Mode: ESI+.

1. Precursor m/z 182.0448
top (over 50%): 164.034 [C8H6NO3+]
high (15 to 50%): 80.050 [C5H6N+] 113.964 136.039 [C7H6NO2+]
mid (4 to 15%): 108.044 [C6H6NO+] 131.974 159.969 165.038
low (up to 4%): 141.959
-> Likely DIBOA, O=C1C(O)Oc2ccccc2N1O or a close isomer (C8H7NO4, [M+H]+). RT = 1.7 min.
Ranked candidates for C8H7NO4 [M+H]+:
- DIBOA, O=C1C(O)Oc2ccccc2N1O 0.37
- O=C1Nc2ccc(O)cc2OC1O 0.04
- none of these 0.59

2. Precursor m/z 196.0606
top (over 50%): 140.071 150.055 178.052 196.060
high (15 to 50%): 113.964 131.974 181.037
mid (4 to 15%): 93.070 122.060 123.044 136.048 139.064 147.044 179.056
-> Likely formula C9H9NO4 ([M+H]+, ion C9H10NO4+). RT = 1.8 min

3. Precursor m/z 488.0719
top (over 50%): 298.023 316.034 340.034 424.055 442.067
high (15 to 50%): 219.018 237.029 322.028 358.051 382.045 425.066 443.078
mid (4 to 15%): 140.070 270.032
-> Losses from the precursor: CH2O2 to 442.067, CH2O2 + H2O to 424.055. No confident formula. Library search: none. RT = 1.8 min

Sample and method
Source: Zea mays
MS platform: Q-Exactive
Study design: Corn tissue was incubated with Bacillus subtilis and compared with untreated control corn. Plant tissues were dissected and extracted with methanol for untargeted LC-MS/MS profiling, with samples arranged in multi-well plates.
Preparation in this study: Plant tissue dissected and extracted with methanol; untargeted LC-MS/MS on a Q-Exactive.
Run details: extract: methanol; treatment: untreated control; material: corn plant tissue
Data set: Corn-Bacillus Interaction V
Keywords: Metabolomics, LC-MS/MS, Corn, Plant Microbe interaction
